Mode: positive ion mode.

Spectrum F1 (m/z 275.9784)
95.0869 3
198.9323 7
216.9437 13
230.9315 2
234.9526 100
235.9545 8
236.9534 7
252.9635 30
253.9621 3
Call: Likely inorganic or metal-containing ion. Confidence 0.80. Retention time: 4.8 min.

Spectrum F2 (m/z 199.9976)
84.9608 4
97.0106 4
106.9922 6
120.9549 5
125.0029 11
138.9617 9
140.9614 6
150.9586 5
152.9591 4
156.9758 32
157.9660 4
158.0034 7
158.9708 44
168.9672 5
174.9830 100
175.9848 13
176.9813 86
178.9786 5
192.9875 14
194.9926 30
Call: Likely inorganic or metal-containing ion. Confidence 0.80. Retention time: 4.9 min.

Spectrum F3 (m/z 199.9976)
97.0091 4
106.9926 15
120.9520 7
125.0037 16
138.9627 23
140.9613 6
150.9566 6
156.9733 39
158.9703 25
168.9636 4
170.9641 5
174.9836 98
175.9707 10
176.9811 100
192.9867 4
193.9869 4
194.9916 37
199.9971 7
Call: Likely inorganic or metal-containing ion. Confidence 0.80. Retention time: 4.9 min.

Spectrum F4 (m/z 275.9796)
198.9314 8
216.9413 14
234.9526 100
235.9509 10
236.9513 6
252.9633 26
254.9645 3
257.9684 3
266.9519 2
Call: Likely inorganic or metal-containing ion. Confidence 0.80. Retention time: 4.9 min.

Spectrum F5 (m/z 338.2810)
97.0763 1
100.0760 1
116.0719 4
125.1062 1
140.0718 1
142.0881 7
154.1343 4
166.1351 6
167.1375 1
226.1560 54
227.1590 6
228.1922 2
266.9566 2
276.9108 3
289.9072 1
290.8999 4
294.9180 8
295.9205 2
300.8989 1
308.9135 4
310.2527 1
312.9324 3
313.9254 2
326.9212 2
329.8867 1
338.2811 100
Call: Candidate ion formulas, none certain: C19H36N3O2+ 0.08. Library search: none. Retention time: 5.0 min.

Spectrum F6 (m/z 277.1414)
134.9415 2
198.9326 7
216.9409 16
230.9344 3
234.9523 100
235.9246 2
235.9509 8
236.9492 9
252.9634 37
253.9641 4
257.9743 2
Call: Likely inorganic or metal-containing ion. Confidence 0.80. Retention time: 5.0 min.

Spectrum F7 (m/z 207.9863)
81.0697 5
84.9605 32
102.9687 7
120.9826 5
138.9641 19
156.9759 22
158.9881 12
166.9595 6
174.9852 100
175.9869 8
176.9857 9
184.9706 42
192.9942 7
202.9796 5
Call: Likely inorganic or metal-containing ion. Confidence 0.80. Retention time: 5.0 min.

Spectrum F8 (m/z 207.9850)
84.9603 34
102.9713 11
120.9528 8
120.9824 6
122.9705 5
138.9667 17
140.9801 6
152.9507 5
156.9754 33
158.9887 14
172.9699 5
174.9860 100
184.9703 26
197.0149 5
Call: Likely inorganic or metal-containing ion. Confidence 0.80. Retention time: 5.0 min.

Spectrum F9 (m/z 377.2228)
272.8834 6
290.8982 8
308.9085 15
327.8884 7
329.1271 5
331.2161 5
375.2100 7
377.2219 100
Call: Ion formula probably C24H29N2O2+. This scan alone may not settle the call. Retention time: 5.0 min.

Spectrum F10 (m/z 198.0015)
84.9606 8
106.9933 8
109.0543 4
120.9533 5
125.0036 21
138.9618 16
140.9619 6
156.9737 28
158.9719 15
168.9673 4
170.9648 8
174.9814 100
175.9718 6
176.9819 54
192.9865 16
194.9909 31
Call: Likely inorganic or metal-containing ion. Confidence 0.80. Retention time: 5.1 min.

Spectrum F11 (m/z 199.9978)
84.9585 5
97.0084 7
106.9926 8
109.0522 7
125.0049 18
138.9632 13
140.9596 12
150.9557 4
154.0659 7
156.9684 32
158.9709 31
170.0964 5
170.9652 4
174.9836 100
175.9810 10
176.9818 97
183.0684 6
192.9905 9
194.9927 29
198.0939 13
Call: Likely inorganic or metal-containing ion. Confidence 0.80. Retention time: 5.1 min.

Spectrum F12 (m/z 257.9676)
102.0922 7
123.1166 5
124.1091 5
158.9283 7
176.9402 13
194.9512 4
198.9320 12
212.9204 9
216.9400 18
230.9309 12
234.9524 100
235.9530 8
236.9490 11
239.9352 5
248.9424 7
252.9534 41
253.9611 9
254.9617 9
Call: Likely inorganic or metal-containing ion. Confidence 0.80. Retention time: 5.2 min.

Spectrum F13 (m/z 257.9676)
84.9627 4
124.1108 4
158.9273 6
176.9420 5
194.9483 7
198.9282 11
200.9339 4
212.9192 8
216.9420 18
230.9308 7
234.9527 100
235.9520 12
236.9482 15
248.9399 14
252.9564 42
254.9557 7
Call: Likely inorganic or metal-containing ion. Confidence 0.80. Retention time: 5.2 min.

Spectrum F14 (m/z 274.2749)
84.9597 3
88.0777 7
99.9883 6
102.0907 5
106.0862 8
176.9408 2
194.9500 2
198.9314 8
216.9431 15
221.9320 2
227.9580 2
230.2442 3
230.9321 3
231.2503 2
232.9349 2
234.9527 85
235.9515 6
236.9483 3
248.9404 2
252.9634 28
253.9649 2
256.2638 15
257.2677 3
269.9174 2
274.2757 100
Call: The ion is C16H36NO2+. Much of the strong signal is not assigned to this ion. Retention time: 5.2 min.

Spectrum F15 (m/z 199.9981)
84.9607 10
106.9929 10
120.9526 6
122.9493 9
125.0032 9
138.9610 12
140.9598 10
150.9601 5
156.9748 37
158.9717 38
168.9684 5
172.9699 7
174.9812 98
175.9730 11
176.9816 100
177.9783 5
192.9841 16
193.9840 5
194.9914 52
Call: Likely inorganic or metal-containing ion. Confidence 0.80. Retention time: 5.4 min.

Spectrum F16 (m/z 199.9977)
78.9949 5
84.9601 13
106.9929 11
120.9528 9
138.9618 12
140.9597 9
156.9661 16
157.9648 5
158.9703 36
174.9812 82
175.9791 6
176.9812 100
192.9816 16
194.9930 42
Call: Likely inorganic or metal-containing ion. Confidence 0.80. Retention time: 5.4 min.

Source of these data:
Sample origin: Mus musculus
Mass spectrometer: impact
Preparation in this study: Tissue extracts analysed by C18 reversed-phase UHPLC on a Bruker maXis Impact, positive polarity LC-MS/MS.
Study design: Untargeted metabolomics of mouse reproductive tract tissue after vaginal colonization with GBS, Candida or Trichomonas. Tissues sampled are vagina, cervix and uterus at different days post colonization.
This injection: method: C18 RP-UHPLC positive maXis Impact; treatment: Trichomonas colonization; material: vagina
Repository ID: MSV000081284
